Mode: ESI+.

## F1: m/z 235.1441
- MAJOR (above 50% of base peak): 147.0441 [C9H7O2+ coumaroyl acylium]
- MODERATE (15-50%): 72.0816 [C4H10N+ from *CCCCN], 89.1080 [C4H13N2+ from *NCCCCN]
- MINOR (below 15%): 119.0494 [C8H7O+ from *C=Cc1ccc(O)cc1], 218.1175 [C13H16NO2+ (NH3 lost)], 235.1446 [precursor]
Interpretation: [M+H]+ of C13H18N2O2, probably Coumaroyl putrescin, NCCCCNC(=O)C=Cc1ccc(O)cc1. Likely class: Cinnamic acids and derivatives. (p = 0.90).
Structure candidates for C13H18N2O2 [M+H]+, most likely first: Coumaroyl putrescin, NCCCCNC(=O)C=Cc1ccc(O)cc1 0.90; something else 0.10

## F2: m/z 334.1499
- MAJOR (above 50% of base peak): 155.0704 [C8H11O3+]
- MODERATE (15-50%): 85.0290 [C4H5O2+], 137.0596 [C8H9O2+], 317.1233 [C14H21O8+ (NH3 lost)]
- MINOR (below 15%): 51.9276, 73.8801, 111.0088 [C5H3O3+], 140.1305, 245.8869, 311.9983
Interpretation: Likely formula C14H20O8 ([M+NH4]+, ion C14H24NO8+). (p = 0.72).

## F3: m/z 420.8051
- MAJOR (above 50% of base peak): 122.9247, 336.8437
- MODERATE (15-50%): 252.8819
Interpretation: Reads as inorganic or metal-containing ion. (p = 0.80).

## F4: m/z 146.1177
- MAJOR (above 50% of base peak): 86.0971 [C5H12N+ (C2H4O2 lost)]
- MINOR (below 15%): 51.5567, 68.5986, 69.0708 [C5H9+ (C2H7NO2 lost)], 70.5513, 74.1166, 96.8344, 98.1402
Interpretation: The ion is C7H16NO2+. Likely class: Carboxylic acids and derivatives. (p = 1.00).

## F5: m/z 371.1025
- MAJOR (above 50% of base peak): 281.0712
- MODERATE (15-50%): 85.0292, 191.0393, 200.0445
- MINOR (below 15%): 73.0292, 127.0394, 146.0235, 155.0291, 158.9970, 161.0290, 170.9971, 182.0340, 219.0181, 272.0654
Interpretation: Precursor loses C6H12O6 to 191.0393. Fragments with one fitting formula: 127.0394 C6H7O3+. Formula: undetermined. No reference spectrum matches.

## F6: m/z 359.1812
- MAJOR (above 50% of base peak): 152.0707 [C8H10NO2+]
- MODERATE (15-50%): 135.0444 [C8H7O2+]
- MINOR (below 15%): 107.0497 [C7H7O+]
Interpretation: Ion formula probably C16H27N2O7+. (p = 0.87).
Structure candidates for C16H23NO7 [M+NH4]+, most likely first: CCOC(=O)OC(C)C(C)OC(=O)C(N)Cc1ccc(O)c(O)c1 0.12; something else 0.88

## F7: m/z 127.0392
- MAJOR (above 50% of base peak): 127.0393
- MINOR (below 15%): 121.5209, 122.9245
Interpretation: The ion is C6H7O3+. This scan alone may not settle the call.

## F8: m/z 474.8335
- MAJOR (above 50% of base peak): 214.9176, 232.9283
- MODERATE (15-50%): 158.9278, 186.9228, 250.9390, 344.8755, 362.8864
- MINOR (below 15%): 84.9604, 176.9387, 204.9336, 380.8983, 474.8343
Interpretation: Reads as inorganic or metal-containing ion. (p = 0.80).

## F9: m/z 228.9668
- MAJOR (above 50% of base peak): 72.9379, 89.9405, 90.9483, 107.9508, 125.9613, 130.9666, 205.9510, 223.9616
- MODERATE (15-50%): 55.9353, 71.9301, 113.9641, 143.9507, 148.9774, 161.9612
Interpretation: Reads as inorganic or metal-containing ion. (p = 0.80).

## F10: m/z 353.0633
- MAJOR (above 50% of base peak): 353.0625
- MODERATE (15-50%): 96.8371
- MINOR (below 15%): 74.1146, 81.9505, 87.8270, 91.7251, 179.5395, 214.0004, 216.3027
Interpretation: The ion is C14H18KO8+. This ion alone may not settle the call.

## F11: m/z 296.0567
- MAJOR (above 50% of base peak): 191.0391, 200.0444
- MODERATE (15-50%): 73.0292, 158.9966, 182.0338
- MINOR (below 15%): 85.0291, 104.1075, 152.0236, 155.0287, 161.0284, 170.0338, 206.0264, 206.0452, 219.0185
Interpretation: Probably not a sample metabolite as such: calcium adduct ion, CaC9H19NO5Cl+. (p = 0.54).

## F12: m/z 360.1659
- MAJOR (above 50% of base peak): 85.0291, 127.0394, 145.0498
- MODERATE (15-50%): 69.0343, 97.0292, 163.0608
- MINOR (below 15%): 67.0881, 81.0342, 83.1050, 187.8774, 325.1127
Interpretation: Fragments with one fitting formula: 163.0608 C6H11O5+, 145.0498 C6H9O4+, 127.0394 C6H7O3+. Often a marker: 163.0608 (hexose oxonium); isomers are possible. Formula: undetermined. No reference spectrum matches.

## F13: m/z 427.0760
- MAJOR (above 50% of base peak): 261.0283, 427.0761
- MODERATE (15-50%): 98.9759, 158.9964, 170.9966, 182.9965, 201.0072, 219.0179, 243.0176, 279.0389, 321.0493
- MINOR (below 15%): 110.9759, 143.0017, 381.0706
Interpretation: Reads as metal adduct ion. (p = 0.58).

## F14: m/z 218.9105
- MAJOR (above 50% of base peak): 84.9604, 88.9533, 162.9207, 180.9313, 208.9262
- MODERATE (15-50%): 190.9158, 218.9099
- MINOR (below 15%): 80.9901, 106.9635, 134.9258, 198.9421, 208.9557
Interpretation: Reads as inorganic or metal-containing ion. (p = 0.80).

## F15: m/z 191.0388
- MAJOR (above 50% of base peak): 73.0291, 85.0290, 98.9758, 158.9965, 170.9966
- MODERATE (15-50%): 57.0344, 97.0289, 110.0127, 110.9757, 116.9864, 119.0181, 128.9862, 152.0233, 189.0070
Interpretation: Fragments with one fitting formula: 97.0289 C5H5O2+, 85.0290 C4H5O2+. Formula: undetermined. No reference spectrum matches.

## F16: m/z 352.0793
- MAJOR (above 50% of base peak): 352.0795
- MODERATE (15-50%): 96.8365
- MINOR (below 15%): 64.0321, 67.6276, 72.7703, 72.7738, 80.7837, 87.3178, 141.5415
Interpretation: The ion is C14H19KNO7+. This ion alone may not settle the call.

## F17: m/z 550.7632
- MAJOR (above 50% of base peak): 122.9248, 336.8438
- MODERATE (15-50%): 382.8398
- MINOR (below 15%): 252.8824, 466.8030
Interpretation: Reads as inorganic or metal-containing ion. (p = 0.80).

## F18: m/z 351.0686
- MAJOR (above 50% of base peak): 351.0688 [precursor]
- MODERATE (15-50%): 175.0369 [C8H8NaO3+], 199.0221 [C6H8NaO6+]
- MINOR (below 15%): 90.9927, 255.1673, 290.9306
Interpretation: Likely formula C14H16O9 ([M+Na]+, ion C14H16NaO9+). (p = 0.84).
Structure candidates for C14H16O9 [M+Na]+, most likely first: COC(=O)c1ccc(OC2OC(C(=O)O)C(O)C(O)C2O)cc1 (in silico) 0.09; CC(=O)c1ccc(OC2OC(C(=O)O)C(O)C(O)C2O)cc1O 0.05; something else 0.86

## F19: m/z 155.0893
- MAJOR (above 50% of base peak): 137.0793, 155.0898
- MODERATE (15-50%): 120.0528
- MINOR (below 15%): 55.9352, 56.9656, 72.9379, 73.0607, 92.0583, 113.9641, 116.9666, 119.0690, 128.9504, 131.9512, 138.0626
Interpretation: Precursor loses H2O to 137.0793, H2O + NH3 to 120.0528, 2 H2O to 119.0690. Formula: undetermined. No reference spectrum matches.

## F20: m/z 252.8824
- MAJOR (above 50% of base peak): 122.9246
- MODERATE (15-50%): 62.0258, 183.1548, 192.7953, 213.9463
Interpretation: Reads as inorganic or metal-containing ion. (p = 0.65).

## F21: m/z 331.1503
- MAJOR (above 50% of base peak): 152.0707 [C8H10NO2+]
- MODERATE (15-50%): 134.0602 [C8H8NO+], 314.1233 [C14H20NO7+ (NH3 lost)]
- MINOR (below 15%): 79.0549 [C6H7+], 106.0657 [C7H8N+], 107.0495 [C7H7O+], 116.0497 [C8H6N+], 135.0439, 296.1129 [C14H18NO6+ (H2O + NH3 lost)]
Interpretation: Likely formula C14H19NO7 ([M+NH4]+, ion C14H23N2O7+). (p = 0.89).
Structure candidates for C14H19NO7 [M+NH4]+, most likely first: Menisdaurin, N#CC=C1C=CC(O)CC1OC1OC(CO)C(O)C(O)C1O 0.17; OCC1OC(OC2CC3C=CC4=C2C(N4)O3)C(O)C(O)C1O 0.05; something else 0.78

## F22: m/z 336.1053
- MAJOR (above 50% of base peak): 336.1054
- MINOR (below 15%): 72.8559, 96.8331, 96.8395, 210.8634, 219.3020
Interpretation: Ion formula probably C14H19NNaO7+. This scan alone may not settle the call.

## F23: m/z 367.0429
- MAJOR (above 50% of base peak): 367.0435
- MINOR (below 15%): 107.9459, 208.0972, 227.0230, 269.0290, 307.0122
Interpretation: The ion is C14H16KO9+. This ion alone may not settle the call.

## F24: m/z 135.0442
- MAJOR (above 50% of base peak): 79.0549 [C6H7+ (C2O2 lost)], 107.0495 [C7H7O+ (CO lost)]
- MODERATE (15-50%): 74.1123, 96.8373, 135.0439 [precursor]
- MINOR (below 15%): 62.7549, 70.6395, 82.2208
Interpretation: The ion is C8H7O2+. (p = 1.00).
Structure candidates, most likely first: Mandelic acid, O=C(O)C(O)c1ccccc1 as [M+H-H2O]+ 0.23; 6-Methylsalicylic acid, Cc1cccc(O)c1C(=O)O as [M+H-H2O]+ 0.04; Phthalaldehyde, O=Cc1ccccc1C=O as [M+H]+ 0.04; 4-Methylsalicylic acid, Cc1ccc(C(=O)O)c(O)c1 as [M+H-H2O]+ 0.04; Phthalide, O=C1OCc2ccccc21 as [M+H]+ 0.03; something else 0.62

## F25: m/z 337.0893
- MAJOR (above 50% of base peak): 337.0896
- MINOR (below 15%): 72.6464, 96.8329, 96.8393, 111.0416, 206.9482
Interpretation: The ion is C14H18NaO8+. This ion alone may not settle the call.

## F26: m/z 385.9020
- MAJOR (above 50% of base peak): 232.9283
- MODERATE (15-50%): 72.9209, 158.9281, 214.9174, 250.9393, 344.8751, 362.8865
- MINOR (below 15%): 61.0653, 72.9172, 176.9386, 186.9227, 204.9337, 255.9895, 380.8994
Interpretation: Reads as inorganic or metal-containing ion. (p = 0.80).

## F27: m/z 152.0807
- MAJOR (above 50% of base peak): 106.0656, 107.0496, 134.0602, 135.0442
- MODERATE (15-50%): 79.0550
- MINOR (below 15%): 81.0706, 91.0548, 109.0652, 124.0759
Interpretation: Fragments with one fitting formula: 109.0652 C7H9O+, 107.0496 C7H7O+, 106.0656 C7H8N+. Formula: undetermined. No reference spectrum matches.

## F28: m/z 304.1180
- MAJOR (above 50% of base peak): 304.1180 [precursor]
- MODERATE (15-50%): 151.0629 [C8H9NO2+•]
- MINOR (below 15%): 106.0655 [C7H8N+], 134.0366 [C8H6O2+•], 134.0600 [C8H8NO+], 150.0548 [C8H8NO2+], 152.0707 [C8H10NO2+], 167.0853 [C13H11+], 179.0852 [C14H11+], 181.0648 [C13H9O+], 195.0806 [C14H11O+], 197.0959 [C14H13O+], 223.0758 [C15H11O2+ (CH7NO3 lost)], 286.1073 [C16H16NO4+ (H2O lost)]
Interpretation: Likely formula C16H17NO5 ([M+H]+, ion C16H18NO5+). (p = 0.84).
Structure candidates for C16H17NO5 [M+H]+, most likely first: O=C(O)C(NCC(O)c1ccc(O)c(O)c1)c1ccccc1 (in silico) 0.23; something else 0.77

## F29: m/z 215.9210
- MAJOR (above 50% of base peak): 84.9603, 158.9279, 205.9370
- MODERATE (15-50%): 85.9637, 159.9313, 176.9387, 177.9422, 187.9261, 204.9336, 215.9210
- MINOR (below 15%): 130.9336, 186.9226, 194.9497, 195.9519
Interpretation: Reads as inorganic or metal-containing ion. (p = 0.80).
